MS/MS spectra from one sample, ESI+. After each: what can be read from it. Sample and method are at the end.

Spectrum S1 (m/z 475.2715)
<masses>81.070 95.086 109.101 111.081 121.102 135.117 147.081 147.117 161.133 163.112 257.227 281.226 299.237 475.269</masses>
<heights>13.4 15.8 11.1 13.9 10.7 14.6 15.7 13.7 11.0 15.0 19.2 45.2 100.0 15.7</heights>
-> Fragments with one fitting formula: 161.133 C12H17+, 147.117 C11H15+, 135.117 C10H15+, 121.102 C9H13+, 109.101 C8H13+, 95.086 C7H11+, 81.070 C6H9+. Ranked ion formulas (unconfirmed): C27H39O7+ (96% of fragment height). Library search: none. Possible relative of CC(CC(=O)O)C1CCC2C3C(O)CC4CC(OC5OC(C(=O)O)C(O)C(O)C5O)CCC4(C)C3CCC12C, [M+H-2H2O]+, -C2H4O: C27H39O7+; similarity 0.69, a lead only. It comes off at 4.1 min.

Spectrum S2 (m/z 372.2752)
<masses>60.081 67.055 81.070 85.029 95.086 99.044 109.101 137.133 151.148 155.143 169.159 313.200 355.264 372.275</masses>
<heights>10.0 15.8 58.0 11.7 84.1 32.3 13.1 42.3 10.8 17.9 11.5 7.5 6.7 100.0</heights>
<assignment>"C3H10N+" "C5H7+" "C6H9+" "C4H5O2+" "C7H11+" "C5H7O2+" "C8H13+" "C10H17+" "C11H19+" "C10H19O+" "C11H21O+" "C17H29O5+ loss of C3H9N" "" "C20H38NO5+ (precursor)"</assignment>
-> Best ion formula, uncertain: C20H38NO5+. This scan alone may not settle the call. (p = 0.74). It comes off at 4.2 min.

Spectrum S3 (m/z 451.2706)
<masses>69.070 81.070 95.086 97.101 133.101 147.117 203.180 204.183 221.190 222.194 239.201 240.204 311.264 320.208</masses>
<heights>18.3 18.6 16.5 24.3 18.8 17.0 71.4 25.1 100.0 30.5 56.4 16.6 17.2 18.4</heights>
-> Fragments with one fitting formula: 147.117 C11H15+, 133.101 C10H13+, 97.101 C7H13+, 95.086 C7H11+, 81.070 C6H9+, 69.070 C5H9+. Formula: undetermined. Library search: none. It comes off at 4.2 min.

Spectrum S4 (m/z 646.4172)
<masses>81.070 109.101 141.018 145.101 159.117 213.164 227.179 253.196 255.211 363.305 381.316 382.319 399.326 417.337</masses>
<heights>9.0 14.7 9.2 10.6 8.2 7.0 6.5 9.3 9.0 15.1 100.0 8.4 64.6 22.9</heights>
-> Ion C33H60NO11+, likely [M+NH4]+ of C33H56O11; structure open. It comes off at 4.0 min.

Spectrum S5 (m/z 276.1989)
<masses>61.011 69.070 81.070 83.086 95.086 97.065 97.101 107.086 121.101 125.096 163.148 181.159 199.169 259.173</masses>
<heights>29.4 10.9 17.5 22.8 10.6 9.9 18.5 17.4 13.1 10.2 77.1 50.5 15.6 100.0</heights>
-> Neutral losses: NH3 to 259.173. Ranked ion formulas (unconfirmed): C14H30NO2S+ (97% of fragment height). The first would be C14H29NO2S as [M+H]+. If C14H30NO2S+: main product ions: 259.173 C14H27O2S+, 199.169 C12H23O2+, 181.159 C12H21O+, 163.148 C12H19+, 125.096 C8H13O+, 121.101 C9H13+, 107.086 C8H11+, 97.101 C7H13+, 97.065 C6H9O+, 95.086 C7H11+, 83.086 C6H11+, 81.070 C6H9+, 69.070 C5H9+, 61.011 C2H5S+. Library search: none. It comes off at 4.2 min.

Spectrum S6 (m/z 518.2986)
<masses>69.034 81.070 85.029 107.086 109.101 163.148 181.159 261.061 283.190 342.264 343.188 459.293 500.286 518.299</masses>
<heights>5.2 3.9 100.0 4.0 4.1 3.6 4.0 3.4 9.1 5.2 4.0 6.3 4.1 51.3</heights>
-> Ranked ion formulas (unconfirmed): C25H44NO10+ (91% of fragment height). The first would be C25H43NO10 as [M+H]+. If C25H44NO10+: assigned ions: 500.286 C25H42NO9+, 342.264 C19H36NO4+, 283.190 C16H27O4+, 109.101 C8H13+, 85.029 C4H5O2+, 69.034 C4H5O+. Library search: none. It comes off at 4.0 min.

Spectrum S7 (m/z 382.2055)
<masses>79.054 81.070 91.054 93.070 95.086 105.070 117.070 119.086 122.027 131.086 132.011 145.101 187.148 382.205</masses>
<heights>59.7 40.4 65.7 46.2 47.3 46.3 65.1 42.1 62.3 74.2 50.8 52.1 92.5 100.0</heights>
<assignment>"C6H7+" "C6H9+" "C7H7+" "C7H9+" "C7H11+" "C8H9+" "C9H9+" "C9H11+" "C3H8NO2S+" "C10H11+" "C4H6NO2S+" "C11H13+" "C14H19+ loss of C6H13NO4S" "C20H32NO4S+ (precursor)"</assignment>
-> Ion C20H32NO4S+, likely [M+H]+ of C20H31NO4S; structure open. Class: Carboxylic acids and derivatives. (p = 0.78). It comes off at 4.3 min.

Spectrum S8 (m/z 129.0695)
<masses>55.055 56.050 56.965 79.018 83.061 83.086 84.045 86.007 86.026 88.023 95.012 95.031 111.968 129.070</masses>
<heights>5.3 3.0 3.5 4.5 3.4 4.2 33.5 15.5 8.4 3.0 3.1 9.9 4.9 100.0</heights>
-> Best ion formula, uncertain: C10H9+. It comes off at 4.1 min.

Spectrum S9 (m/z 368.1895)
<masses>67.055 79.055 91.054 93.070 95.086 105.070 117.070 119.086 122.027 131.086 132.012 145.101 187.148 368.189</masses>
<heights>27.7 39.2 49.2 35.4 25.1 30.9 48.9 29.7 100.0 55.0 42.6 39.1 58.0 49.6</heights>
<assignment>"C5H7+" "C6H7+" "C7H7+" "C7H9+" "C7H11+" "C8H9+" "C9H9+" "C9H11+" "C3H8NO2S+" "C10H11+" "C4H6NO2S+" "C11H13+" "C14H19+ loss of C5H11NO4S" "C19H30NO4S+ (precursor)"</assignment>
-> Ion C19H30NO4S+, likely [M+H]+ of C19H29NO4S; structure open. (p = 0.81). It comes off at 4.0 min.

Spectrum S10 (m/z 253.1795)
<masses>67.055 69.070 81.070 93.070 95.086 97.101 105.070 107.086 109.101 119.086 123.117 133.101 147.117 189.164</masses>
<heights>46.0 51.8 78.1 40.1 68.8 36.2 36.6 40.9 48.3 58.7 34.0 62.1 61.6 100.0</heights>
<assignment>"C5H7+ loss of C10H18O3" "C5H9+ loss of C10H16O3" "C6H9+ loss of C9H16O3" "C7H9+ loss of C8H16O3" "C7H11+ loss of C8H14O3" "C7H13+ loss of C8H12O3" "C8H9+ loss of C7H16O3" "C8H11+ loss of C7H14O3" "C8H13+ loss of C7H12O3" "C9H11+ loss of C6H14O3" "C9H15+ loss of C6H10O3" "C10H13+ loss of C5H12O3" "C11H15+ loss of C4H10O3" "C14H21+ loss of CH2O2 + H2O"</assignment>
-> Composition C15H25O3+; not identified further. This scan alone may not settle the call. (p = 0.97). It comes off at 4.1 min.

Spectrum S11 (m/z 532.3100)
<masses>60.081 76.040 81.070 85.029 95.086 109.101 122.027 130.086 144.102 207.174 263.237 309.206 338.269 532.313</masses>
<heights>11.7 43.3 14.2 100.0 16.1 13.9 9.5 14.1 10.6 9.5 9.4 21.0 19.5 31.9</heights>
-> Fragments with one fitting formula: 109.101 C8H13+, 95.086 C7H11+, 85.029 C4H5O2+, 81.070 C6H9+, 76.040 C2H6NO2+, 60.081 C3H10N+. Ranked ion formulas (unconfirmed): C30H46NO5S+ (97% of fragment height); C26H46NO10+ (92% of fragment height). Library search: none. It comes off at 4.3 min.

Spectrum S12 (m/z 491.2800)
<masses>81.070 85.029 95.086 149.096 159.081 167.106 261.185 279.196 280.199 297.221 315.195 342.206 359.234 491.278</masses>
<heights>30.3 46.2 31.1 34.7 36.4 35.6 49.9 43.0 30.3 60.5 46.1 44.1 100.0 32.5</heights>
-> Fragments with one fitting formula: 95.086 C7H11+, 85.029 C4H5O2+, 81.070 C6H9+. Formula: undetermined. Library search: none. It comes off at 4.1 min.

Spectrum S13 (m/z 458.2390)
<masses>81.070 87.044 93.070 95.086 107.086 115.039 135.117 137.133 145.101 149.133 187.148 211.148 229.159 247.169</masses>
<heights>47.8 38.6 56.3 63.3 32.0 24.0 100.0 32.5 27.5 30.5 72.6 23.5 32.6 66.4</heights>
<assignment>"C6H9+" "C4H7O2+" "C7H9+" "C7H11+" "C8H11+" "C5H7O3+" "C10H15+" "C10H17+" "C11H13+" "C11H17+" "C14H19+" "C16H19+" "C16H21O+" "C16H23O2+"</assignment>
-> Best ion formula, uncertain: C22H36NO9+. (p = 0.63). It comes off at 4.0 min.

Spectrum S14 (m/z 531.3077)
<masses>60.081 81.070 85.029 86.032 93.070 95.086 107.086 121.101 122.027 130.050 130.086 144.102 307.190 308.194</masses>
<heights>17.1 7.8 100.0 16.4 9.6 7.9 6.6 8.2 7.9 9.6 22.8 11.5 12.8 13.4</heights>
<assignment>"C3H10N+" "C6H9+" "C4H5O2+" "" "C7H9+" "C7H11+" "C8H11+" "C9H13+" "C3H8NO2S+" "C5H8NO3+" "C6H12NO2+" "C7H14NO2+" "C18H27O4+" ""</assignment>
-> Best ion formula, uncertain: C26H47N2O7S+. Another ion of the same compound would help confirm this. (p = 0.55). It comes off at 4.1 min.

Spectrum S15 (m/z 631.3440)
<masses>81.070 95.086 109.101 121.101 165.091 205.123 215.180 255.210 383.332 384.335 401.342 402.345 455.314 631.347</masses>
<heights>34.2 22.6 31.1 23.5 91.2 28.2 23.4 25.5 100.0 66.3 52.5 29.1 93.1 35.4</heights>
<assignment>"C6H9+" "C7H11+" "C8H13+" "C9H13+" "C10H13O2+" "C13H17O2+" "C16H23+" "C19H27+" "C27H43O+" "" "" "" "C27H44NaO4+ loss of C6H8O6" "C33H52NaO10+ (precursor)"</assignment>
-> Ion C33H52NaO10+, likely [M+Na]+ of C33H52O10; structure open. This scan alone may not settle the call. (p = 0.73). It comes off at 4.2 min.

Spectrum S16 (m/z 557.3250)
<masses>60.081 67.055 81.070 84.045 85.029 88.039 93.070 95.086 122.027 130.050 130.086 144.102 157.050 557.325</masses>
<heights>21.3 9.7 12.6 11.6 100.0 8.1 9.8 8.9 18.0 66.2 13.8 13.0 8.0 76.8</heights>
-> Fragments with one fitting formula: 130.050 C5H8NO3+, 95.086 C7H11+, 93.070 C7H9+, 88.039 C3H6NO2+, 85.029 C4H5O2+, 84.045 C4H6NO+, 81.070 C6H9+, 67.055 C5H7+, 60.081 C3H10N+. Ranked ion formulas (unconfirmed): C28H49N2O7S+ (100% of fragment height). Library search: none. It comes off at 4.3 min.

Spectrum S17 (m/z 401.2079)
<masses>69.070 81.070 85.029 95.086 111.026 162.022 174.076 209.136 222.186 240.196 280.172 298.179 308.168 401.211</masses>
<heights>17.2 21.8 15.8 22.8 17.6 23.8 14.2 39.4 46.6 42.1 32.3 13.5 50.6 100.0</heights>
<assignment>"C5H9+" "C6H9+" "C4H5O2+" "C7H11+" "C6H7S+" "C5H8NO3S+" "C7H12NO4+" "C13H21S+ loss of C6H12N2O5" "C14H24NO+ loss of C5H9NO4S" "C14H26NO2+ loss of C5H7NO3S" "C16H26NOS+ loss of C3H7NO4" "C19H24NO2+ loss of H9NO3S" "C17H26NO2S+ loss of C2H7NO3" "C19H33N2O5S+ (precursor)"</assignment>
-> Best ion formula, uncertain: C19H33N2O5S+. This scan alone may not settle the call. (p = 0.75). It comes off at 4.1 min.

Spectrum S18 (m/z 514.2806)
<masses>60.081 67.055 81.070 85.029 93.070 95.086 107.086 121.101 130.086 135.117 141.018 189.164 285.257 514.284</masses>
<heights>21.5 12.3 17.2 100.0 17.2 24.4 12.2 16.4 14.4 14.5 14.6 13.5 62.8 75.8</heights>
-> Ranked ion formulas (unconfirmed): C29H40NO7+ (100% of fragment height). If C29H40NO7+: fragment formulas: 285.257 C21H33+, 189.164 C14H21+, 141.018 C6H5O4+, 135.117 C10H15+, 121.101 C9H13+, 107.086 C8H11+, 95.086 C7H11+, 93.070 C7H9+, 85.029 C4H5O2+, 81.070 C6H9+, 67.055 C5H7+. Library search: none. It comes off at 4.1 min.

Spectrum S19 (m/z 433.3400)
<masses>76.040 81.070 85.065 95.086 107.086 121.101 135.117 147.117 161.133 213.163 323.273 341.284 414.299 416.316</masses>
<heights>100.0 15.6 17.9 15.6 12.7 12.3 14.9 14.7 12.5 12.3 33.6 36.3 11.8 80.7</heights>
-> Ranked ion formulas (unconfirmed): C26H45N2O3+ (92% of fragment height). If C26H45N2O3+: fragments: 416.316 C26H42NO3+, 341.284 C24H37O+, 323.273 C24H35+, 213.163 C16H21+, 161.133 C12H17+, 147.117 C11H15+, 135.117 C10H15+, 121.101 C9H13+, 107.086 C8H11+, 95.086 C7H11+, 85.065 C5H9O+, 81.070 C6H9+, 76.040 C2H6NO2+. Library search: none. It comes off at 4.2 min.

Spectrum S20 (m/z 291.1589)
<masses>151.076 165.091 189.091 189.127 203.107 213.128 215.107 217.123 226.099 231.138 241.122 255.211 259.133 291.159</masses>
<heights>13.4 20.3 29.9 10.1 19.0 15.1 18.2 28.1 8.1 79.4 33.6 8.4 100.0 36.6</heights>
<assignment>"C9H11O2+ loss of C8H12O2" "C10H13O2+ loss of C7H10O2" "C12H13O2+ loss of C5H10O2" "C13H17O+ loss of C4H6O3" "C13H15O2+ loss of C4H8O2" "C15H17O+ loss of C2H6O3" "C14H15O2+ loss of C3H8O2" "C14H17O2+ loss of C3H6O2" "" "C15H19O2+ loss of C2H4O2" "C16H17O2+ loss of CH6O2" "" "C16H19O3+ loss of CH4O" "C17H23O4+ (precursor)"</assignment>
-> Ion C17H23O4+, likely [M+H]+ of C17H22O4; structure open. (p = 0.75). It comes off at 4.3 min.
Ranked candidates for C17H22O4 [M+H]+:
  COC(=O)CCC(C)=CCC1=C(C)C(=O)C(C)=C(C)C1=O (0.25)
  CC(=CCCC(=O)O)CCC1=C(C)C(=O)C(C)=C(C)C1=O (0.05)
  COC(=O)C1CCC(C2=C(C)C(=O)C(C)=C(C)C2=O)CC1 (0.04)
  none of these (0.66)

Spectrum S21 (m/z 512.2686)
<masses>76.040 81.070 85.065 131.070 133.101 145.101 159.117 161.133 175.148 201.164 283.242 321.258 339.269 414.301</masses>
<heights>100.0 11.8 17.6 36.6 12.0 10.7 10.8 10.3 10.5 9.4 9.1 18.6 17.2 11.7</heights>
<assignment>"C2H6NO2+" "C6H9+" "C5H9O+" "C6H11O3+" "C10H13+" "C11H13+" "C12H15+" "C12H17+" "C13H19+" "C15H21+" "C21H31+" "C24H33+ loss of C2H9NO7S" "C24H35O+ loss of C2H7NO6S" "C26H40NO3+ loss of H2O4S"</assignment>
-> Ion C26H42NO7S+, likely [M+H]+ of C26H41NO7S; structure open. Class: Steroids and steroid derivatives. (p = 0.71). It comes off at 4.0 min.
Ranked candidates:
  CC(CCC(=O)NCC(=O)O)C1CCC2C3CC=C4CC(OS(=O)(=O)O)CCC4(C)C3CCC12C as [M+H]+ (0.27)
  CC(CCC(=O)NCC(=O)O)C1CCC2C3C(O)CC4CC(OS(=O)(=O)O)CCC4(C)C3CCC12C as [M+H-H2O]+ (0.05)
  none of these (0.68)

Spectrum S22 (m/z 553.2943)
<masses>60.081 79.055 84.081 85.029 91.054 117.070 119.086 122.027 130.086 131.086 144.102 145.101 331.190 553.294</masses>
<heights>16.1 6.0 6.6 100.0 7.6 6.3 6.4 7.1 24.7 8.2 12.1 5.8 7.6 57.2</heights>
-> Fragments with one fitting formula: 145.101 C11H13+, 131.086 C10H11+, 119.086 C9H11+, 117.070 C9H9+, 91.054 C7H7+, 85.029 C4H5O2+, 84.081 C5H10N+, 79.055 C6H7+, 60.081 C3H10N+. Ranked ion formulas (unconfirmed): C28H45N2O7S+ (100% of fragment height). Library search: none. It comes off at 4.2 min.

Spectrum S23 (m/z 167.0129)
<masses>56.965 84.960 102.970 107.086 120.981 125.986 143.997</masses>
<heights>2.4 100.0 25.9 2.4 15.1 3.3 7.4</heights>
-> Reads as inorganic or metal-containing ion. (p = 0.80). It comes off at 4.2 min.

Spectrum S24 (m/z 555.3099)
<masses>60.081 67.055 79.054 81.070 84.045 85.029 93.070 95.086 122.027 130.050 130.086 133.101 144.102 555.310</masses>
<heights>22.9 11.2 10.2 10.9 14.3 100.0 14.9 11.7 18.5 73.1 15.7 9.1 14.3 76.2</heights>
<assignment>"C3H10N+" "C5H7+" "C6H7+" "C6H9+" "C4H6NO+" "C4H5O2+" "C7H9+" "C7H11+" "C3H8NO2S+" "C5H8NO3+" "C6H12NO2+" "C10H13+" "C7H14NO2+" "C28H47N2O7S+ (precursor)"</assignment>
-> Best ion formula, uncertain: C28H47N2O7S+. Another ion of the same compound would help confirm this. (p = 0.64). It comes off at 4.1 min.

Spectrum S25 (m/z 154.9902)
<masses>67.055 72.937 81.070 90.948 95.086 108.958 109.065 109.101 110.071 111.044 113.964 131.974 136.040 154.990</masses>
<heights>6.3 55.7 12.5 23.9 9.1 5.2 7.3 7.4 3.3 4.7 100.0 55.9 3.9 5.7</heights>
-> Reads as inorganic or metal-containing ion. (p = 0.80). It comes off at 4.2 min.

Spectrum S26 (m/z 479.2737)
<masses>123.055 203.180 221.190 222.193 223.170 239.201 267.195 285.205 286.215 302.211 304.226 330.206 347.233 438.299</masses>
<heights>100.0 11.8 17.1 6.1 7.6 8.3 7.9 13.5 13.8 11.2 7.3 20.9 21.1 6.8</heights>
<assignment>"C6H7N2O+" "C15H23+" "C15H25O+" "" "C14H23O2+" "C15H27O2+" "C16H27O3+" "C16H29O4+ loss of C9H10N2O3" "" "C19H28NO2+ loss of C6H11NO5" "C19H30NO2+ loss of C6H9NO5" "C20H28NO3+ loss of C5H11NO4" "C20H31N2O3+ loss of C5H8O4" ""</assignment>
-> Best ion formula, uncertain: C25H39N2O7+. (p = 0.59). It comes off at 4.3 min.

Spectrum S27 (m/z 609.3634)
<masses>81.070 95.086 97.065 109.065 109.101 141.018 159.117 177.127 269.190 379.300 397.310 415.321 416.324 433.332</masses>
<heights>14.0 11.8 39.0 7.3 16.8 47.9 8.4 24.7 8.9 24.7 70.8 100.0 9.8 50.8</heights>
<assignment>"C6H9+" "C7H11+" "C6H9O+" "C7H9O+" "C8H13+" "C6H5O4+" "C12H15+" "C12H17O+" "C19H25O+" "C27H39O+" "C27H41O2+" "C27H43O3+ loss of C6H10O7" "" "C27H45O4+ loss of C6H8O6"</assignment>
-> Ion C33H53O10+, likely [M+H]+ of C33H52O10; structure open. Class: Steroids and steroid derivatives. (p = 0.89). It comes off at 4.1 min.

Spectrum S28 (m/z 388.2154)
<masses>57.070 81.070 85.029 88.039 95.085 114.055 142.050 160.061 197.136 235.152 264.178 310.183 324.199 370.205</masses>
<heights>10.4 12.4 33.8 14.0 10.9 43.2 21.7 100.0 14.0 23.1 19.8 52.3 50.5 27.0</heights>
<assignment>"C4H9+" "C6H9+" "C4H5O2+" "C3H6NO2+" "C7H11+" "C5H8NO2+" "C6H8NO3+" "C6H10NO4+" "C12H21S+ loss of C7H13NO5" "C15H23S+ loss of C4H11NO5" "C16H26NS+ loss of C3H8O5" "C17H28NO2S+ loss of C2H6O3" "C18H30NO2S+ loss of CH2O2 + H2O" "C19H32NO4S+ loss of H2O"</assignment>
-> Best ion formula, uncertain: C19H34NO5S+. Another ion of the same compound would help confirm this. (p = 0.60). It comes off at 4.1 min.

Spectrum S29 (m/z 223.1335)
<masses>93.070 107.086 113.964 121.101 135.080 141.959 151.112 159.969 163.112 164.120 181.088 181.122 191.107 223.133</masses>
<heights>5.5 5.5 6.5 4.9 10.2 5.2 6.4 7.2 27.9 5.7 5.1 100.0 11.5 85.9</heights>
<assignment>"C7H9+ loss of C6H10O3" "C8H11+ loss of C5H8O3" "" "C9H13+ loss of C4H6O3" "C9H11O+ loss of C4H8O2" "" "C10H15O+ loss of C3H4O2" "" "C11H15O+ loss of C2H4O2" "" "" "C11H17O2+ loss of C2H2O" "C12H15O2+ loss of CH4O" "C13H19O3+ (precursor)"</assignment>
-> Ion C13H19O3+, likely [M+H]+ of C13H18O3; structure open. (p = 0.75). It comes off at 4.3 min.

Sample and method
Organism: Homo sapiens
Instrument: Q Exactive
Preparation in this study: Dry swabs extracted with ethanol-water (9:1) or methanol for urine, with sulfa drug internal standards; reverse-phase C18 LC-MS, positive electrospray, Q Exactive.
Clinical group: healthy
Method: C18 positive ESI, Q Exactive
Material: urine
Extract: methanol
Dataset: Amerindians UrbanizationGradient
